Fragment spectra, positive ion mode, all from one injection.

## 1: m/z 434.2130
strong (>30%): 146.0595 [C9H8NO+] 188.0712 [C11H10NO2+]
medium (5-30%): 143.0712 [C7H11O3+] 144.0807 [C10H10N+] 147.0640 159.0922 [C10H11N2+] 170.0592 187.1446 [C9H19N2O2+] 189.0742 201.0865 [C8H13N2O4+] 205.0999 [C8H17N2O2S+] 211.1079 [C10H15N2O3+]
weak (<5%): 118.0639 140.0729 227.1041
Annotation: C22H32N3O4S+; most likely C22H31N3O4S as [M+H]+. No structure assigned. Confidence 0.77. Elutes at 1.2 min.

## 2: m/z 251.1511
strong (>30%): 110.0713 [C5H8N3+] 195.1126 [C10H15N2O2+ loss of C2H4N2]
medium (5-30%): 81.0450 [C4H5N2+] 82.0526 83.0597 [C4H7N2+] 93.0454 [C5H5N2+] 95.0591 98.0593 [C5H8NO+] 111.0745 122.0946 125.0714 [C6H9N2O+] 167.1169 [C9H15N2O+ loss of C3H4N2O] 178.1329
weak (<5%): 154.0754
Annotation: C12H19N4O2+; most likely C12H18N4O2 as [M+H]+. No structure assigned. Confidence 0.72. Elutes at 0.5 min.
Candidates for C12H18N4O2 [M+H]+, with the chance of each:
- Cyclo(histidyl-leucyl), CC(C)CC1NC(=O)C(Cc2cnc[nH]2)NC1=O: 44%
- other: 56%

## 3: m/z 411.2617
strong (>30%): 147.0766 [C5H11N2O3+] 213.1241 [C10H17N2O3+] 227.0996 244.1310
medium (5-30%): 84.0457 101.0718 [C4H9N2O+] 112.0733 115.0874 [C5H11N2O+] 116.0672 128.1098 130.0487 134.0855 135.0891 143.1191 150.0713 153.0861 [C4H13N2O4+] 157.1329 [C8H17N2O+] 171.1215 182.0885 186.1232 [C8H16N3O2+] 187.0615 [C9H7N4O+] 220.1190 [C9H18NO5+] 221.1746 [C11H25O4+] 226.1242 231.1227 [C11H19O5+] 286.1390 [C12H20N3O5+] 297.1096 355.0220
Annotation: C20H35N4O5+; most likely C20H34N4O5 as [M+H]+. No structure assigned. This scan alone may not settle the call. Confidence 0.75. Elutes at 1.5 min.
Candidates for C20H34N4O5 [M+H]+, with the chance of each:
- CC(C)C(N)C(=O)NC(C(=O)N1CCCC1C(=O)N1CCCC1C(=O)O)C(C)C: 12%
- other: 88%

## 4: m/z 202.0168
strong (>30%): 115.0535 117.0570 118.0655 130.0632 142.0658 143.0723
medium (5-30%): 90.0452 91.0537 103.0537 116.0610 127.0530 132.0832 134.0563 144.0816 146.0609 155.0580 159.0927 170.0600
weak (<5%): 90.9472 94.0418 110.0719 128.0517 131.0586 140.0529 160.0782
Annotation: No confident match or formula. Elutes at 1.3 min.

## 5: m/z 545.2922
strong (>30%): 215.1413 [C13H17N3+•] 230.1136 [C9H16N3O4+]
medium (5-30%): 86.0986 102.0562 119.0811 [C4H11N2O2+] 153.0994 156.0634 157.0650 [C11H9O+] 186.0917 [C12H12NO+] 187.0718 188.0749 188.1243 195.0763 [C9H11N2O3+] 199.1082 [C9H15N2O3+] 212.1036 [C9H14N3O3+] 213.0926 216.1395 227.0983 [C5H15N4O6+] 241.0916 [C8H17O8+] 241.1313 245.1273 250.1154 [C7H16N5O5+] 264.1320 272.1635 316.1899 [C19H26NO3+] 326.1674 [C10H24N5O7+] 331.1586 332.1450 [C13H22N3O7+]
Annotation: C23H41N6O9+; most likely C23H40N6O9 as [M+H]+. No structure assigned. This scan alone may not settle the call. Confidence 0.91. Elutes at 1.2 min.
Candidates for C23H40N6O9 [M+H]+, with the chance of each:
- CC(C)C(NC(=O)C1CCCN1C(=O)C(NC(=O)C(CCC(N)=O)NC(=O)C(N)C(C)O)C(C)O)C(=O)O (in silico): 19%
- other: 81%

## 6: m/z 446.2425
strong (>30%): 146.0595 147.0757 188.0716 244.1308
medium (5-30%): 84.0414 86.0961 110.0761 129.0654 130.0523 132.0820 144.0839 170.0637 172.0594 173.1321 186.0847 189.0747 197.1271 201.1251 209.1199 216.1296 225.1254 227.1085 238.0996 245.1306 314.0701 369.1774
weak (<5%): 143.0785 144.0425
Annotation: Low-mass fragments fit 173.1321 C13H17+, 129.0654 C5H9N2O2+, 86.0961 C5H12N+. Elutes at 1.3 min.

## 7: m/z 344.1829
strong (>30%): 116.0705 [C5H10NO2+]
medium (5-30%): 84.0445 [C4H6NO+] 102.0546 [C4H8NO2+] 110.0714 [C5H8N3+] 117.0744 120.0815 [C8H10N+] 138.0909 [C8H12NO+] 156.1022 [C8H14NO2+] 181.0977 [C9H13N2O2+] 183.1124 [C9H15N2O2+] 199.1095 201.1245 209.0927 [C10H13N2O3+] 227.1036 [C10H15N2O4+]
weak (<5%): 84.0829
Annotation: [M+H]+ of C15H25N3O6; a weak lead is Glu-Val-Pro, CC(C)C(NC(=O)C(N)CCC(=O)O)C(=O)N1CCCC1C(=O)O or something close to it. Confidence 0.54. Elutes at 0.6 min.
Candidates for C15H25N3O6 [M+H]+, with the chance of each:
- Glu-Val-Pro, CC(C)C(NC(=O)C(N)CCC(=O)O)C(=O)N1CCCC1C(=O)O: 54%
- other: 46%

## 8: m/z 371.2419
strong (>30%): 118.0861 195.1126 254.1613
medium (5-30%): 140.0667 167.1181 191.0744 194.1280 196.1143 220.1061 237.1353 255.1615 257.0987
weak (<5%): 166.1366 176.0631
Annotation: Low-mass fragments fit 167.1181 C9H15N2O+, 118.0861 C5H12NO2+. Elutes at 0.3 min.

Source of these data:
Instrument: maXis
Time: 3 h
Setting: bioreactor
Treatment: Cholic acid
Data set: Bile Acid Bioreactor Samples
